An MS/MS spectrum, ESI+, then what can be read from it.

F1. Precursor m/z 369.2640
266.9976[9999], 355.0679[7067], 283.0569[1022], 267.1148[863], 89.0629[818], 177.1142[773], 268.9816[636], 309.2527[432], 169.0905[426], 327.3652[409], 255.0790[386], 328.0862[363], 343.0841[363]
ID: Reads as siloxane background ion. This scan alone may not settle the call. Retention 426 s.

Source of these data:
Instrument: Xevo TQ MS
Sample: run type: blank
Project: L psaliote H35 pure compared on three substrates
